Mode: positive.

MsmsSpectrum(title="F1", z="1+", precMz=806.4356, mzs=np.array([81.070, 85.029, 91.039, 93.070, 95.086, 107.086, 109.101, 121.101, 135.080, 145.049, 163.060, 211.205, 285.242, 303.252]), intensities=np.array([27, 30, 23, 28, 30, 25, 18, 21, 19, 29, 25, 19, 100, 34]), ion=["C6H9+", "C4H5O2+", "C3H7O3+", "C7H9+", "C7H11+", "C8H11+", "C8H13+", "C9H13+", "C9H11O+", "C6H9O4+", "C6H11O5+", "C14H27O+", "C17H33O3+", ""])
ID: Likely formula C35H64O19 ([M+NH4]+, ion C35H68NO19+). This scan alone may not settle the call. (p = 0.72). Retention time: 9.4 min.

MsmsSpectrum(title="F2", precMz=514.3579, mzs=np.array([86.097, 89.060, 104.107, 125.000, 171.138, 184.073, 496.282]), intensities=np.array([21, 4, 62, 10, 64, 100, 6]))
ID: Low-mass fragments fit 104.107 C5H14NO+, 86.097 C5H12N+. Retention time: 9.4 min.

MsmsSpectrum(title="F3", z="1+", precMz=644.3846, mzs=np.array([81.070, 85.029, 85.102, 91.039, 95.086, 97.029, 97.102, 109.101, 123.117, 145.049, 211.206, 229.216, 285.242, 303.253]), intensities=np.array([7, 9, 5, 7, 15, 5, 5, 8, 4, 5, 18, 5, 100, 16]), ion=["C6H9+", "C4H5O2+", "C6H13+", "C3H7O3+", "C7H11+", "C5H5O2+", "C7H13+", "C8H13+", "C9H15+", "C6H9O4+", "C14H27O+", "C14H29O2+", "C17H33O3+", ""])
ID: Best ion formula, uncertain: C29H58NO14+. Retention time: 9.4 min.

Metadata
Source given for the study: environmental samples
Instrument: Q Exactive
Preparation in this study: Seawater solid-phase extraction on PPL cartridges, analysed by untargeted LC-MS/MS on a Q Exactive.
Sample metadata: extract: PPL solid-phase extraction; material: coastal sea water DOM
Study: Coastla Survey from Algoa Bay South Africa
